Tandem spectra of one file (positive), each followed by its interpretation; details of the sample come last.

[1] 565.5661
mz[259.0137] = 4
mz[281.2953] = 30 <C18H37N2+>
mz[282.2789] = 100 <C18H36NO+>
mz[299.3058] = 29 <C18H39N2O+>
mz[309.3263] = 30 <C20H41N2+>
mz[310.3101] = 89
mz[318.0716] = 4
mz[327.3367] = 22
mz[390.8706] = 4
mz[565.5656] = 36 <C36H73N2O2+ (precursor)>
Result: [M+H]+ of C36H72N2O2; probably N-[2-(hexadecanoylamino)ethyl]octadecanamide, CCCCCCCCCCCCCCCCCC(=O)NCCNC(=O)CCCCCCCCCCCCCCC or a near isomer. Likely class: Fatty Acyls. Confidence 0.73. It comes off at 12.9 min.
Candidates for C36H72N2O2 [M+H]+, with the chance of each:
- 73% N-[2-(hexadecanoylamino)ethyl]octadecanamide, CCCCCCCCCCCCCCCCCC(=O)NCCNC(=O)CCCCCCCCCCCCCCC
- 27% something else

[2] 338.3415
mz[57.0706] = 12 <C4H9+>
mz[69.0706] = 17 <C5H9+>
mz[71.0862] = 11 <C5H11+>
mz[81.0705] = 11 <C6H9+>
mz[83.0861] = 22 <C6H11+>
mz[95.0860] = 14 <C7H11+>
mz[97.1017] = 22 <C7H13+>
mz[109.1015] = 9 <C8H13+>
mz[111.1171] = 10 <C8H15+>
mz[114.0916] = 7 <C6H12NO+>
mz[121.1014] = 9 <C9H13+>
mz[135.1169] = 9 <C10H15+>
mz[149.1326] = 8 <C11H17+>
mz[215.8802] = 7
mz[256.2633] = 13 <C16H34NO+ loss of C6H10>
mz[303.3044] = 14
mz[321.3151] = 22 <C22H41O+ loss of NH3>
mz[338.3415] = 100 <C22H44NO+ (precursor)>
Result: C22H44NO+; most likely C22H43NO as [M+H]+. No structure assigned. Confidence 0.95. It comes off at 13.0 min.

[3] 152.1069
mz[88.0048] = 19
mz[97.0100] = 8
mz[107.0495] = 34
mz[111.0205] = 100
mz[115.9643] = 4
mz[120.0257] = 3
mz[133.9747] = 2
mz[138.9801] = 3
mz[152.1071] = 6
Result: Best ion formula, uncertain: C9H14NO+. Some main peaks are unassigned, so the spectrum may be mixed. It comes off at 13.2 min.

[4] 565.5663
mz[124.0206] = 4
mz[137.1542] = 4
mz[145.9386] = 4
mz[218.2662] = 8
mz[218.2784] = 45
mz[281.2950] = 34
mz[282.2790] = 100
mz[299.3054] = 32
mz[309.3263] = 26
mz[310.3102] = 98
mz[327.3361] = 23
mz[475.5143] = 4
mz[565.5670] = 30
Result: [M+H]+ of C36H72N2O2; probably N-[2-(hexadecanoylamino)ethyl]octadecanamide, CCCCCCCCCCCCCCCCCC(=O)NCCNC(=O)CCCCCCCCCCCCCCC or a near isomer. It comes off at 13.1 min.

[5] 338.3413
mz[57.0706] = 12 <C4H9+>
mz[69.0705] = 17 <C5H9+>
mz[71.0862] = 11 <C5H11+>
mz[81.0705] = 14 <C6H9+>
mz[83.0861] = 23 <C6H11+>
mz[95.0860] = 15 <C7H11+>
mz[97.1016] = 23 <C7H13+>
mz[109.1015] = 10 <C8H13+>
mz[111.1171] = 11 <C8H15+>
mz[114.0916] = 8 <C6H12NO+>
mz[121.1014] = 8 <C9H13+>
mz[135.1169] = 12 <C10H15+>
mz[149.1325] = 8 <C11H17+>
mz[214.8322] = 12
mz[256.2633] = 12 <C16H34NO+ loss of C6H10>
mz[303.3043] = 16
mz[321.3151] = 24 <C22H41O+ loss of NH3>
mz[338.3414] = 100 <C22H44NO+ (precursor)>
Result: C22H44NO+; most likely C22H43NO as [M+H]+. No structure assigned. Confidence 0.95. It comes off at 13.0 min.

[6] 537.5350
mz[281.2951] = 33 <C18H37N2+>
mz[282.2790] = 100 <C18H36NO+>
mz[299.3054] = 31
mz[537.5344] = 19 <C34H69N2O2+ (precursor)>
Result: [M+H]+ of C34H68N2O2; probably N-[2-(hexadecanoylamino)ethyl]hexadecanamide, CCCCCCCCCCCCCCCC(=O)NCCNC(=O)CCCCCCCCCCCCCCC or a near isomer. Confidence 0.73. It comes off at 12.9 min.
Candidates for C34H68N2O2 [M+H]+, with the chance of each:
- 73% N-[2-(hexadecanoylamino)ethyl]hexadecanamide, CCCCCCCCCCCCCCCC(=O)NCCNC(=O)CCCCCCCCCCCCCCC
- 4% 2-hexyl-N-[2-(2-hexyldecanoylamino)ethyl]decanamide, CCCCCCCCC(CCCCCC)C(=O)NCCNC(=O)C(CCCCCC)CCCCCCCC
- 23% something else

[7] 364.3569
mz[52.9349] = 2
mz[69.0706] = 5 <C5H9+>
mz[83.0861] = 12 <C6H11+>
mz[95.0860] = 4 <C7H11+>
mz[97.1016] = 4 <C7H13+>
mz[100.1125] = 10 <C6H14N+>
mz[104.1019] = 2
mz[104.9930] = 2
mz[109.1015] = 3 <C8H13+>
mz[155.9910] = 2
mz[200.9456] = 2
mz[254.7339] = 2
mz[282.2789] = 3 <C18H36NO+ loss of C6H10>
mz[301.6860] = 3
mz[364.3570] = 100 <C24H46NO+ (precursor)>
Result: C24H46NO+; most likely C24H45NO as [M+H]+. No structure assigned. Confidence 0.71. It comes off at 13.1 min.

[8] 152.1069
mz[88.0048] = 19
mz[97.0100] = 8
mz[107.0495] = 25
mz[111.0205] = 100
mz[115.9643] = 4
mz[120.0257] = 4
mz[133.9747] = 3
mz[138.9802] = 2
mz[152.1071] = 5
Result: Best ion formula, uncertain: C9H14NO+. Some main peaks are unassigned, so the spectrum may be mixed. It comes off at 13.0 min.

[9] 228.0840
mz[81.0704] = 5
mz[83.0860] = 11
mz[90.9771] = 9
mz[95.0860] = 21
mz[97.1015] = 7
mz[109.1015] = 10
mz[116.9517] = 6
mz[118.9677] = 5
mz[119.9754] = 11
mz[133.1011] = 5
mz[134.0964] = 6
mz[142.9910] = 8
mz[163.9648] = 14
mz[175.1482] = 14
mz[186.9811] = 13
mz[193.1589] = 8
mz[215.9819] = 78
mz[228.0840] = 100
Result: No confident formula. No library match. It comes off at 13.1 min.

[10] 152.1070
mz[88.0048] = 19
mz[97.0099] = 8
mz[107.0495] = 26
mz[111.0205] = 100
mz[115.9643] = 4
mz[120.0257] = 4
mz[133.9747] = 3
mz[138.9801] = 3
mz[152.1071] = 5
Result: Best ion formula, uncertain: C9H14NO+. Some main peaks are unassigned, so the spectrum may be mixed. It comes off at 13.1 min.

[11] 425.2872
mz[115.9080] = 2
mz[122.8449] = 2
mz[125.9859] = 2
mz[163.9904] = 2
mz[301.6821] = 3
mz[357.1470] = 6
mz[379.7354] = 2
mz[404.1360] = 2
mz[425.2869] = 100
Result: Best ion formula, uncertain: C22H42NaO6+. Another ion of the same compound would help confirm this. It comes off at 12.9 min.

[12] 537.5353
mz[281.2947] = 33
mz[282.2789] = 100 <C18H36NO+>
mz[299.3056] = 33 <C18H39N2O+>
mz[365.0282] = 2
mz[469.7526] = 2
mz[503.4714] = 2
mz[513.3716] = 2
mz[537.5345] = 20 <C34H69N2O2+ (precursor)>
Result: [M+H]+ of C34H68N2O2; probably N-[2-(hexadecanoylamino)ethyl]hexadecanamide, CCCCCCCCCCCCCCCC(=O)NCCNC(=O)CCCCCCCCCCCCCCC or a near isomer. Likely class: Fatty Acyls. Confidence 0.72. It comes off at 13.2 min.
Candidates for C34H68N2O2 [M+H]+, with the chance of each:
- 72% N-[2-(hexadecanoylamino)ethyl]hexadecanamide, CCCCCCCCCCCCCCCC(=O)NCCNC(=O)CCCCCCCCCCCCCCC
- 4% 2-hexyl-N-[2-(2-hexyldecanoylamino)ethyl]decanamide, CCCCCCCCC(CCCCCC)C(=O)NCCNC(=O)C(CCCCCC)CCCCCCCC
- 24% something else

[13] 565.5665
mz[161.9465] = 4
mz[190.9888] = 3
mz[218.9007] = 14
mz[218.9141] = 28
mz[238.8103] = 3
mz[240.2851] = 3
mz[279.7095] = 3
mz[281.2950] = 24 <C18H37N2+>
mz[282.2790] = 95 <C18H36NO+>
mz[286.0767] = 4
mz[299.3049] = 22
mz[309.3265] = 21 <C20H41N2+>
mz[310.3102] = 100 <C20H40NO+>
mz[326.0792] = 3
mz[327.3368] = 20 <C20H43N2O+>
mz[373.6646] = 3
mz[558.1998] = 5
mz[565.5652] = 34 <C36H73N2O2+ (precursor)>
Result: [M+H]+ of C36H72N2O2; probably N-[2-(hexadecanoylamino)ethyl]octadecanamide, CCCCCCCCCCCCCCCCCC(=O)NCCNC(=O)CCCCCCCCCCCCCCC or a near isomer. Confidence 0.72. It comes off at 13.0 min.
Candidates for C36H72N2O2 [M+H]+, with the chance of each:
- 72% N-[2-(hexadecanoylamino)ethyl]octadecanamide, CCCCCCCCCCCCCCCCCC(=O)NCCNC(=O)CCCCCCCCCCCCCCC
- 28% something else

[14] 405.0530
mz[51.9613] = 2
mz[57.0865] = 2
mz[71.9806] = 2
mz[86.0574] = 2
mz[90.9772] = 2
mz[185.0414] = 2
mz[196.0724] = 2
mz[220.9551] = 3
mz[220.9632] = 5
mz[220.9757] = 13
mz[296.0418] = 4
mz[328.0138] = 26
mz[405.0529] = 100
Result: Reads as inorganic or metal-containing ion. This scan alone may not settle the call. Confidence 0.78. It comes off at 13.2 min.

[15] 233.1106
mz[66.9080] = 2
mz[69.0454] = 3 <C3H5N2+>
mz[83.0858] = 3 <C6H11+>
mz[90.9771] = 2
mz[96.9223] = 11
mz[102.9081] = 2
mz[151.0324] = 34 <C7H7N2S+ loss of C6H10>
mz[151.1230] = 8 <C9H15N2+ loss of C4H2S>
mz[220.9377] = 2
mz[220.9623] = 9
mz[220.9755] = 9
mz[233.1107] = 100 <C13H17N2S+ (precursor)>
Result: C13H17N2S+; most likely C13H16N2S as [M+H]+. No structure assigned. Confidence 0.79. It comes off at 12.9 min.
Candidates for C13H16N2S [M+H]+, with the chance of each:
- 16% N-Cyclohexyl-1,3-benzothiazol-2-amine, c1ccc2sc(NC3CCCCC3)nc2c1
- 84% something else

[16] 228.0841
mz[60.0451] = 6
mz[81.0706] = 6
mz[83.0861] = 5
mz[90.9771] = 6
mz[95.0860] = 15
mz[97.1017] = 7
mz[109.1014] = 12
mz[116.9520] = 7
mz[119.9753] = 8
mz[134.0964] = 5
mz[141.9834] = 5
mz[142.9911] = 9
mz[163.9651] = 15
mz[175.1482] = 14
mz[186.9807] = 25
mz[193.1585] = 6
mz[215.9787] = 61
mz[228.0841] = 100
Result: No confident formula. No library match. It comes off at 12.9 min.

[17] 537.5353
mz[216.7675] = 30
mz[281.2948] = 26
mz[282.2790] = 100 <C18H36NO+>
mz[299.3054] = 24
mz[449.3416] = 2
mz[537.5345] = 17 <C34H69N2O2+ (precursor)>
Result: [M+H]+ of C34H68N2O2; probably N-[2-(hexadecanoylamino)ethyl]hexadecanamide, CCCCCCCCCCCCCCCC(=O)NCCNC(=O)CCCCCCCCCCCCCCC or a near isomer. Confidence 0.71. It comes off at 13.1 min.
Candidates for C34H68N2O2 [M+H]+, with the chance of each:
- 71% N-[2-(hexadecanoylamino)ethyl]hexadecanamide, CCCCCCCCCCCCCCCC(=O)NCCNC(=O)CCCCCCCCCCCCCCC
- 4% 2-hexyl-N-[2-(2-hexyldecanoylamino)ethyl]decanamide, CCCCCCCCC(CCCCCC)C(=O)NCCNC(=O)C(CCCCCC)CCCCCCCC
- 25% something else

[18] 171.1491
mz[55.0550] = 1
mz[72.0450] = 22 <C3H6NO+ loss of C6H13N>
mz[83.0861] = 6 <C6H11+ loss of C3H8N2O>
mz[89.0715] = 45 <C3H9N2O+ loss of C6H10>
mz[100.1125] = 8 <C6H14N+ loss of C3H5NO>
mz[130.1591] = 1
mz[171.1491] = 100 <C9H19N2O+ (precursor)>
Result: C9H19N2O+; most likely C9H18N2O as [M+H]+. No structure assigned. Confidence 0.89. It comes off at 13.1 min.
Candidates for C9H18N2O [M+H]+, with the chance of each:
- 28% 3-Cyclohexyl-1,1-dimethylurea, CN(C)C(=O)NC1CCCCC1
- 72% something else

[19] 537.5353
mz[216.7578] = 4
mz[216.7702] = 27
mz[281.2950] = 30 <C18H37N2+>
mz[282.2790] = 100 <C18H36NO+>
mz[299.3054] = 29
mz[310.3088] = 2
mz[537.5341] = 15 <C34H69N2O2+ (precursor)>
Result: [M+H]+ of C34H68N2O2; probably N-[2-(hexadecanoylamino)ethyl]hexadecanamide, CCCCCCCCCCCCCCCC(=O)NCCNC(=O)CCCCCCCCCCCCCCC or a near isomer. Confidence 0.71. It comes off at 13.0 min.
Candidates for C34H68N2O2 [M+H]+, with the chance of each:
- 71% N-[2-(hexadecanoylamino)ethyl]hexadecanamide, CCCCCCCCCCCCCCCC(=O)NCCNC(=O)CCCCCCCCCCCCCCC
- 4% 2-hexyl-N-[2-(2-hexyldecanoylamino)ethyl]decanamide, CCCCCCCCC(CCCCCC)C(=O)NCCNC(=O)C(CCCCCC)CCCCCCCC
- 25% something else

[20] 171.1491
mz[55.0551] = 1
mz[72.0451] = 24 <C3H6NO+ loss of C6H13N>
mz[83.0861] = 5 <C6H11+ loss of C3H8N2O>
mz[89.0715] = 46 <C3H9N2O+ loss of C6H10>
mz[100.1125] = 8 <C6H14N+ loss of C3H5NO>
mz[130.1592] = 1
mz[171.1491] = 100 <C9H19N2O+ (precursor)>
Result: C9H19N2O+; most likely C9H18N2O as [M+H]+. No structure assigned. Confidence 0.89. It comes off at 13.2 min.
Candidates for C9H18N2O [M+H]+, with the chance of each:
- 28% 3-Cyclohexyl-1,1-dimethylurea, CN(C)C(=O)NC1CCCCC1
- 72% something else

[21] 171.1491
mz[55.0551] = 1
mz[72.0451] = 24 <C3H6NO+ loss of C6H13N>
mz[83.0861] = 6 <C6H11+ loss of C3H8N2O>
mz[89.0715] = 47 <C3H9N2O+ loss of C6H10>
mz[100.1125] = 8 <C6H14N+ loss of C3H5NO>
mz[130.1591] = 2
mz[171.1492] = 100 <C9H19N2O+ (precursor)>
Result: C9H19N2O+; most likely C9H18N2O as [M+H]+. No structure assigned. Confidence 0.89. It comes off at 13.0 min.
Candidates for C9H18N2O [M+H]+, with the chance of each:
- 28% 3-Cyclohexyl-1,1-dimethylurea, CN(C)C(=O)NC1CCCCC1
- 72% something else

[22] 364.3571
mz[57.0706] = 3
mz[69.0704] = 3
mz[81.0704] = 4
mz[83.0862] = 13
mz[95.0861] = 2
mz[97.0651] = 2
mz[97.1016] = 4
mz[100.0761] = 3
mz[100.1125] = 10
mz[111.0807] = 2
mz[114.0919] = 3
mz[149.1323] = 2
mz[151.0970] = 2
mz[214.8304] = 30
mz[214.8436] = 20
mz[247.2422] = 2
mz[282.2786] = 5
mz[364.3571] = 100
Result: The ion is C24H46NO+. This scan alone may not settle the call. It comes off at 13.0 min.

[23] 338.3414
mz[57.0706] = 14 <C4H9+>
mz[69.0705] = 18 <C5H9+>
mz[71.0862] = 10 <C5H11+>
mz[81.0704] = 12 <C6H9+>
mz[83.0861] = 21 <C6H11+>
mz[85.1017] = 8 <C6H13+>
mz[95.0860] = 14 <C7H11+>
mz[97.1016] = 22 <C7H13+>
mz[109.1015] = 10 <C8H13+>
mz[111.1171] = 13 <C8H15+>
mz[114.0916] = 7 <C6H12NO+>
mz[121.1013] = 10 <C9H13+>
mz[135.1168] = 11 <C10H15+>
mz[149.1324] = 7 <C11H17+>
mz[256.2633] = 10 <C16H34NO+ loss of C6H10>
mz[303.3044] = 17 <C22H39+ loss of H2O + NH3>
mz[321.3149] = 23
mz[338.3414] = 100 <C22H44NO+ (precursor)>
Result: The ion is C22H44NO+. Confidence 1.00. It comes off at 13.1 min.

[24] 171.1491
mz[55.0550] = 1
mz[72.0450] = 22 <C3H6NO+ loss of C6H13N>
mz[83.0861] = 6 <C6H11+ loss of C3H8N2O>
mz[89.0715] = 45 <C3H9N2O+ loss of C6H10>
mz[100.1125] = 8 <C6H14N+ loss of C3H5NO>
mz[130.1590] = 1
mz[171.1491] = 100 <C9H19N2O+ (precursor)>
Result: C9H19N2O+; most likely C9H18N2O as [M+H]+. No structure assigned. Confidence 0.89. It comes off at 12.9 min.
Candidates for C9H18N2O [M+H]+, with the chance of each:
- 28% 3-Cyclohexyl-1,1-dimethylurea, CN(C)C(=O)NC1CCCCC1
- 72% something else

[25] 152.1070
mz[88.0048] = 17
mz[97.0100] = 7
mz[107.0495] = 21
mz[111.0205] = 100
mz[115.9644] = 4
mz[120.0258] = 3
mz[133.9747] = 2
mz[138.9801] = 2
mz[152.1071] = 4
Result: Best ion formula, uncertain: C9H14NO+. Some main peaks are unassigned, so the spectrum may be mixed. It comes off at 12.9 min.

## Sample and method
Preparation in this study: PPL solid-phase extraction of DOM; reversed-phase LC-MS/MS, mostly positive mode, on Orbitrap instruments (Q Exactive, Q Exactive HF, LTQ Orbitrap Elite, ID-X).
Run type: pooled QC
Method: laboratory 8
Project: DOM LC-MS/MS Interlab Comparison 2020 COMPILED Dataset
